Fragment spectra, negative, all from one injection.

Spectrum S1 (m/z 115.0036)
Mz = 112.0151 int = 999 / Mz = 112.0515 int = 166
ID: Ion formula C4H3O4-; adduct and structure open. Some main peaks are unassigned, so the spectrum may be mixed.

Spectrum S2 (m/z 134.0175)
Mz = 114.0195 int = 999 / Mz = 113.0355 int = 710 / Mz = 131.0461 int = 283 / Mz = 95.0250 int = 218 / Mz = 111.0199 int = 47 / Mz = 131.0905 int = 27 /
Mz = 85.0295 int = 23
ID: Best ion formula, uncertain: C4H5O5-. The selected precursor is its M+1 isotope peak.

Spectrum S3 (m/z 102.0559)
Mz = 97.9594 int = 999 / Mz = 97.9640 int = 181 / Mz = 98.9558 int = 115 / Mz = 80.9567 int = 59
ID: Ion formula C4H8NO2-; adduct and structure open. Some main peaks are unassigned, so the spectrum may be mixed.

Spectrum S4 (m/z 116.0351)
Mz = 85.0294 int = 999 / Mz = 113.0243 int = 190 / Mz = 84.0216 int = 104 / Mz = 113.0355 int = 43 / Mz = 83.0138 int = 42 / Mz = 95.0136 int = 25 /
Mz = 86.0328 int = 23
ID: C4H6NO3-; most likely C4H7NO3 as [M-H]-. No structure assigned.

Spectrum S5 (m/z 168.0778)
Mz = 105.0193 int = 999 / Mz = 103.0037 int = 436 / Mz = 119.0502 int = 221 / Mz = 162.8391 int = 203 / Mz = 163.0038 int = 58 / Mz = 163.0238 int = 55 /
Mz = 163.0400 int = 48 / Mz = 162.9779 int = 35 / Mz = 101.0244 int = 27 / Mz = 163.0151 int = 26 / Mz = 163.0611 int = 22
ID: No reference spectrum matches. Formula: undetermined.

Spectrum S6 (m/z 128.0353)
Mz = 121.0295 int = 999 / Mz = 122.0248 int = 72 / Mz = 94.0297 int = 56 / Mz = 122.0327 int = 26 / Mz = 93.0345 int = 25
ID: Best ion formula, uncertain: C5H6NO3-. Some main peaks are unassigned, so the spectrum may be mixed.

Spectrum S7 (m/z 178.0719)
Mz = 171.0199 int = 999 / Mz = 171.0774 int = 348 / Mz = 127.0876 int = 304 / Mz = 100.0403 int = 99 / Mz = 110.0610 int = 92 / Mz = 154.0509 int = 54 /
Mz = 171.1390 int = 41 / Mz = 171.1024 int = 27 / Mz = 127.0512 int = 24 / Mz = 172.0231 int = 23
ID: Best ion formula, uncertain: C6H12NO5-. Some main peaks are unassigned, so the spectrum may be mixed.

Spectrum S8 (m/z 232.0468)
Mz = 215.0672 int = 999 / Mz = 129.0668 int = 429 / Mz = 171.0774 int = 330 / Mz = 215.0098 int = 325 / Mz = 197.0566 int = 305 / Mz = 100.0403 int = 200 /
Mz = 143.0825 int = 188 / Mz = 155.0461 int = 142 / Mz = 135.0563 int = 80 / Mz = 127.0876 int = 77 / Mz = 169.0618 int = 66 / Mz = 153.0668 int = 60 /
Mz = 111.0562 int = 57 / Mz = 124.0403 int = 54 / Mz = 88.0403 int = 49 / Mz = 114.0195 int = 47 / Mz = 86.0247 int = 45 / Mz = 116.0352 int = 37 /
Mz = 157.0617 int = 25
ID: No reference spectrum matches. Formula: undetermined. Small ions: 169.0618 C7H9N2O3-, 155.0461 C6H7N2O3-, 111.0562 C5H7N2O-, 100.0403 C4H6NO2-.
